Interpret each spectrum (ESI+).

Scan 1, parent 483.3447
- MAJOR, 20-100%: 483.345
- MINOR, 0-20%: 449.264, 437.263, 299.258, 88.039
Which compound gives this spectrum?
The ion is C29H48NaO4+. This ion alone may not settle the call. It comes off at 6.0 min.

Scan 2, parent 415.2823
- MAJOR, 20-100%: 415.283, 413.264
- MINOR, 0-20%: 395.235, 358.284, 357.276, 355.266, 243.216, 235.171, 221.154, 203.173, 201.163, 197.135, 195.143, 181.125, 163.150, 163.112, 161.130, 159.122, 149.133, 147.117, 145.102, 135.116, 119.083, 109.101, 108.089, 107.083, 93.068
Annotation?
The ion is C24H40NaO4+. It comes off at 6.0 min.

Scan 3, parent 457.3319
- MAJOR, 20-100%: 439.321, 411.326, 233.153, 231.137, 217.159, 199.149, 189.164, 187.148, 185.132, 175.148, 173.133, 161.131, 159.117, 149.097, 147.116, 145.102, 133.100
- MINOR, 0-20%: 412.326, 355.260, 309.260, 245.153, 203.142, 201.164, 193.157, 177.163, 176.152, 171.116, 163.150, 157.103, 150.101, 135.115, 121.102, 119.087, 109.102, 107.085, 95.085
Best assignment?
Likely formula C29H44O4 ([M+H]+, ion C29H45O4+). It comes off at 6.3 min.
Possible structures for C29H44O4 [M+H]+ (probability): 30-Norhederagenin, C=C1CCC2(C(=O)O)CCC3(C)C(=CCC4C5(C)CCC(O)C(C)(CO)C5CCC43C)C2C1 0.11; CC(C)=CCCC1=C2C(CC3(C)C2CC(O)C2C4(C)CCC(O)C(C)C4CCC23C)OC1=O 0.04; not listed 0.85
Peak formulas, by exact mass: 439.321 C29H43O3+ (H2O lost); 411.326 C28H43O2+ (CH2O2 lost); 355.260 C24H35O2+; 245.153 C16H21O2+; 233.153 C15H21O2+; 231.137 C15H19O2+; 217.159 C15H21O+; 203.142 C14H19O+; 201.164 C15H21+; 193.157 C13H21O+; 189.164 C14H21+; 187.148 C14H19+; 185.132 C14H17+; 177.163 C13H21+; 175.148 C13H19+; 171.116 C13H15+; 161.131 C12H17+; 159.117 C12H15+; 147.116 C11H15+; 135.115 C10H15+; 133.100 C10H13+; 107.085 C8H11+; 95.085 C7H11+

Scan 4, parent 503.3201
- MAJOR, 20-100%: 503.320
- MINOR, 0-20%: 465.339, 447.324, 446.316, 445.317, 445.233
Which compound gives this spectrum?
Likely formula C24H48O9 ([M+Na]+, ion C24H48NaO9+). This scan alone may not settle the call. It comes off at 6.6 min.
Possible structures for C24H48O9 [M+Na]+ (probability): CCCCCCCCCCOCCOCCOCCOCCOCCOCCOCC(=O)O 0.33; not listed 0.67
Peak formulas, by exact mass: 503.320 C24H48NaO9+ (precursor); 445.317 C24H45O7+ (H3NaO2 lost)

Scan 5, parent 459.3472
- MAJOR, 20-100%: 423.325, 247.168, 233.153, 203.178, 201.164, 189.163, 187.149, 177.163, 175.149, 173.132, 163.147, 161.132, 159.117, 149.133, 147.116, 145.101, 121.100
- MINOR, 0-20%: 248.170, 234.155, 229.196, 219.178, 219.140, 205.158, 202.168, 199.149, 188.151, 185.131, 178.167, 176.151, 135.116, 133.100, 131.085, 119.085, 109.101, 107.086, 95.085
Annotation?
Likely formula C29H46O4 ([M+H]+, ion C29H47O4+). It comes off at 6.7 min.
Peak formulas, by exact mass: 423.325 C29H43O2+ (2 H2O lost); 247.168 C16H23O2+; 233.153 C15H21O2+; 205.158 C14H21O+; 203.178 C15H23+; 201.164 C15H21+; 189.163 C14H21+; 185.131 C14H17+; 177.163 C13H21+; 173.132 C13H17+; 163.147 C12H19+; 161.132 C12H17+; 159.117 C12H15+; 147.116 C11H15+; 145.101 C11H13+; 135.116 C10H15+; 133.100 C10H13+; 131.085 C10H11+; 121.100 C9H13+; 119.085 C9H11+; 109.101 C8H13+; 107.086 C8H11+; 95.085 C7H11+

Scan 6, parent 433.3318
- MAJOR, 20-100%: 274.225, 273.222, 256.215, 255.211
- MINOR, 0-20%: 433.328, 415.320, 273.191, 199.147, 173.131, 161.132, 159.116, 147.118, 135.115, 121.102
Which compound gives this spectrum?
The ion is C27H45O4+. It comes off at 7.1 min.

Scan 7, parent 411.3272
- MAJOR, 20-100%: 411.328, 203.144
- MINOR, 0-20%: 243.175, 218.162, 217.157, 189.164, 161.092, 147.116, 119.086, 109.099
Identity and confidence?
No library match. No confident formula. By mass alone: 147.116 C11H15+, 119.086 C9H11+. It comes off at 7.5 min.

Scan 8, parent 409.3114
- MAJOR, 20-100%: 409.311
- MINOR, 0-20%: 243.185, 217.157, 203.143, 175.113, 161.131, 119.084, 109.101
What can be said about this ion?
Ion formula probably C28H41O2+. It comes off at 7.8 min.
Possible structures for C28H40O2 [M+H]+ (probability): CC1(C)CC(=O)C2=C(C1)C1=CCC3C(C)(CCC4C(C)(C)C(=O)CCC43C)C1CC2 0.17; CC1CC(=O)CC2(C)C1CCC1(C)C2CC=C2C3=C(CCC(C)(C)C3=O)CCC21C 0.13; not listed 0.70
Peak formulas, by exact mass: 409.311 C28H41O2+ (precursor); 217.157 C15H21O+; 203.143 C14H19O+; 161.131 C12H17+; 119.084 C9H11+; 109.101 C8H13+

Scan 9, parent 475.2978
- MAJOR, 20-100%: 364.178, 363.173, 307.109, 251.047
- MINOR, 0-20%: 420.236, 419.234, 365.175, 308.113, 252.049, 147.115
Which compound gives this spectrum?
Likely formula C28H43O4P ([M+H]+, ion C28H44O4P+). It comes off at 7.9 min.
Possible structures for C28H43O4P [M+H]+ (probability): bis(2,4-ditert-butylphenyl) hydrogen phosphate, CC(C)(C)c1ccc(OP(=O)(O)Oc2ccc(C(C)(C)C)cc2C(C)(C)C)c(C(C)(C)C)c1 0.30; bis(2,6-ditert-butylphenyl) hydrogen phosphate, CC(C)(C)c1cccc(C(C)(C)C)c1OP(=O)(O)Oc1c(C(C)(C)C)cccc1C(C)(C)C 0.07; CC(C)(C)CC(C)(C)c1ccc(OP(=O)(O)Oc2ccc(C(C)(C)CC(C)(C)C)cc2)cc1 0.04; bis(3,5-ditert-butylphenyl) hydrogen phosphate, CC(C)(C)c1cc(OP(=O)(O)Oc2cc(C(C)(C)C)cc(C(C)(C)C)c2)cc(C(C)(C)C)c1 0.03; not listed 0.56
Peak formulas, by exact mass: 419.234 C24H36O4P+ (C4H8 lost); 363.173 C20H28O4P+; 307.109 C16H20O4P+

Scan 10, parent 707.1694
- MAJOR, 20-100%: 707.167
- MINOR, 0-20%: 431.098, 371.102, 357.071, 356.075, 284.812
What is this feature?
Reads as siloxane background ion. This scan alone may not settle the call. It comes off at 9.6 min.

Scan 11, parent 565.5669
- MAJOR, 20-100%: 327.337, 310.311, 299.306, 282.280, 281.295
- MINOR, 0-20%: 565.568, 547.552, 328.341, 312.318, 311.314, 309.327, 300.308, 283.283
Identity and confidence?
Likely N-[2-(hexadecanoylamino)ethyl]octadecanamide, CCCCCCCCCCCCCCCCCC(=O)NCCNC(=O)CCCCCCCCCCCCCCC or a close isomer (C36H72N2O2, [M+H]+). Class: Fatty Acyls. It comes off at 9.6 min.
Possible structures for C36H72N2O2 [M+H]+ (probability): N-[2-(hexadecanoylamino)ethyl]octadecanamide, CCCCCCCCCCCCCCCCCC(=O)NCCNC(=O)CCCCCCCCCCCCCCC 0.73; not listed 0.27
Peak formulas, by exact mass: 565.568 C36H73N2O2+ (precursor); 327.337 C20H43N2O+; 310.311 C20H40NO+; 309.327 C20H41N2+; 299.306 C18H39N2O+; 282.280 C18H36NO+; 281.295 C18H37N2+

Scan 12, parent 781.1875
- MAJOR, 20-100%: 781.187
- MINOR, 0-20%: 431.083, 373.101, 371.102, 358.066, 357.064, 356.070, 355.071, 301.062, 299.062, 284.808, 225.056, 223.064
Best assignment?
Reads as siloxane background ion. It comes off at 10.0 min.

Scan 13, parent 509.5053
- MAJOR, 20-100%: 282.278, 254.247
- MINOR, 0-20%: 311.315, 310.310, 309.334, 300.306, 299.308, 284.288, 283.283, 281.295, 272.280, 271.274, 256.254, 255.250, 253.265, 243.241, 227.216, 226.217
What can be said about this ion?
[M+H]+ of C32H64N2O2; a weak lead is N-[2-(tetradecanoylamino)ethyl]hexadecanamide, CCCCCCCCCCCCCCCC(=O)NCCNC(=O)CCCCCCCCCCCCC or something close to it. It comes off at 10.6 min.
Possible structures for C32H64N2O2 [M+H]+ (probability): N-[2-(tetradecanoylamino)ethyl]hexadecanamide, CCCCCCCCCCCCCCCC(=O)NCCNC(=O)CCCCCCCCCCCCC 0.50; not listed 0.50
Peak formulas, by exact mass: 310.310 C20H40NO+; 282.278 C18H36NO+; 281.295 C18H37N2+; 271.274 C16H35N2O+; 254.247 C16H32NO+; 253.265 C16H33N2+; 226.217 C14H28NO+

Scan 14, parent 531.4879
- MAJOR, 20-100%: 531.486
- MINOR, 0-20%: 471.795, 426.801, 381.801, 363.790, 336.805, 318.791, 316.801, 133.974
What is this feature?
The ion is C32H64N2NaO2+. This ion alone may not settle the call. It comes off at 10.6 min.

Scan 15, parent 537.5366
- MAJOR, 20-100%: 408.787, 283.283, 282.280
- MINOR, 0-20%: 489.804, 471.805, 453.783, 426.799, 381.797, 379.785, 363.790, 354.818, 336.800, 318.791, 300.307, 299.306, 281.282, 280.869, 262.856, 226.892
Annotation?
The ion is C34H69N2O2+. It comes off at 10.7 min.

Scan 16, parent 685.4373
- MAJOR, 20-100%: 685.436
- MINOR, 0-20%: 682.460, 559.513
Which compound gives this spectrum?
The ion is C42H63NaO4P+. This ion alone may not settle the call. It comes off at 11.4 min.

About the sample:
Species: Mus musculus
MS platform: maXis
Study design: Mice expressing Cre in ChAT or TH neurons were given DREADD stimulation or control injections, and fecal pellets (before and after injection) and cecal content were profiled by metabolomics. The design compares activated versus control mice, across time and gut site.
Extract: 50% methanol
Treatment: DREADD stimulation
Material: fecal pellet
Method: C18 UHPLC maXis positive
Time: post-injection day 1
Genotype: ChAT-Cre
Latitude and longitude as deposited: 34.15 N, 118.14 W
Title: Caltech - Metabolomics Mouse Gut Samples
